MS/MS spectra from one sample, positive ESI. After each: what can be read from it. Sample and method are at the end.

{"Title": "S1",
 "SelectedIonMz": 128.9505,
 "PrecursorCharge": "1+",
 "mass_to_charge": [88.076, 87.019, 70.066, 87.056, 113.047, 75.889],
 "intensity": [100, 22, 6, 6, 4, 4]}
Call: Not annotated. Retention 3.2 min.

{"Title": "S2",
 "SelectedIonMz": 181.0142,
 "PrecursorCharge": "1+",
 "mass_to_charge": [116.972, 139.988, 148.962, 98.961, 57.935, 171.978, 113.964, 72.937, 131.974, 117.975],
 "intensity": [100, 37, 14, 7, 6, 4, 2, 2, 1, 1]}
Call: Reads as inorganic or metal-containing ion. Confidence 0.80. Retention 3.2 min.

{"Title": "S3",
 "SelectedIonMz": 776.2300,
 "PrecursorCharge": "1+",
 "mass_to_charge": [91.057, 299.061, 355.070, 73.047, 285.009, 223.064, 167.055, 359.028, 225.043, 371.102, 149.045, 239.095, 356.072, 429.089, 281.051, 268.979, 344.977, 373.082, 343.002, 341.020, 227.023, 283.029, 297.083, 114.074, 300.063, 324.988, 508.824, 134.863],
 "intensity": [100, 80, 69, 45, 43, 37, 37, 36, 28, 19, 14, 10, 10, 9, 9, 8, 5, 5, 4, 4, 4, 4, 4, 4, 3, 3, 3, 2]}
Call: Reads as siloxane background ion. Confidence 0.95. Retention 3.2 min.

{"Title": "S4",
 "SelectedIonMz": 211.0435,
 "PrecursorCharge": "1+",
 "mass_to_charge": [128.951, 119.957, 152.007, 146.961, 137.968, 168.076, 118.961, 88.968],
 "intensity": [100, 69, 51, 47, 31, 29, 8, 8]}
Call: Reads as inorganic or metal-containing ion. Confidence 0.80. Retention 3.3 min.

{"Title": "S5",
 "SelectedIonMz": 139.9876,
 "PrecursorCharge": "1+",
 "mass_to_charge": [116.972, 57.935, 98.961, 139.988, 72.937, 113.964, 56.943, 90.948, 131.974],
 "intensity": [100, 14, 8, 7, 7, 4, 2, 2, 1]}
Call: Reads as inorganic or metal-containing ion. Confidence 0.80. Retention 3.4 min.

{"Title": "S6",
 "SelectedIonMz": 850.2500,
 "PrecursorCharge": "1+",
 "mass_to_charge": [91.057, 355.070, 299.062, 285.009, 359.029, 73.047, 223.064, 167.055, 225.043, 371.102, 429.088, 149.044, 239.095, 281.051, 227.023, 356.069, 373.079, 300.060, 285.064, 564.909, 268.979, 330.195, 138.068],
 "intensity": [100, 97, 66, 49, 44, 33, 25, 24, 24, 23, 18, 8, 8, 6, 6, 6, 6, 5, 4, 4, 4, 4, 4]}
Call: Reads as siloxane background ion. Confidence 0.95. Retention 3.4 min.

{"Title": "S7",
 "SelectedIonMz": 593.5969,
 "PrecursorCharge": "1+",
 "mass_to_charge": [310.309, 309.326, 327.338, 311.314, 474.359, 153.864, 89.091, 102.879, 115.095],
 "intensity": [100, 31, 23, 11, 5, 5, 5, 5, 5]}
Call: [M+H]+ of C38H76N2O2; a weak lead is CCCCCCCCCCCCCCCCCC(=O)NCCNC(=O)CCCCCCCCCCCCCCCCC or something close to it. Class: Fatty Acyls. Confidence 0.52. Retention 3.4 min.
Candidates for C38H76N2O2 [M+H]+, with the chance of each: CCCCCCCCCCCCCCCCCC(=O)NCCNC(=O)CCCCCCCCCCCCCCCCC, p=0.44; other, p=0.56
Peak formulas, by exact mass: 327.338 C20H43N2O+; 310.309 C20H40NO+; 309.326 C20H41N2+

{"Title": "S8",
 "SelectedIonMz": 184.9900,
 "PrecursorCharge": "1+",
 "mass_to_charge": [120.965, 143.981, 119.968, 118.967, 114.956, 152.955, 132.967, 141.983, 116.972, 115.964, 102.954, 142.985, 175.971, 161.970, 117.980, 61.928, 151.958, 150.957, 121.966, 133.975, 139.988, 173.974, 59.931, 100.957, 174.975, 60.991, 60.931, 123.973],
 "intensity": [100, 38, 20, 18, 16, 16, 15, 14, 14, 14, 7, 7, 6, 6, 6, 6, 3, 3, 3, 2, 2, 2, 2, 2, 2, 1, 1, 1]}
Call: Reads as inorganic or metal-containing ion. Confidence 0.80. Retention 3.4 min.

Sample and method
Acquired on: Q Exactive
Run type: blank
Dataset: ONR Primary - Rat - fecal
MassIVE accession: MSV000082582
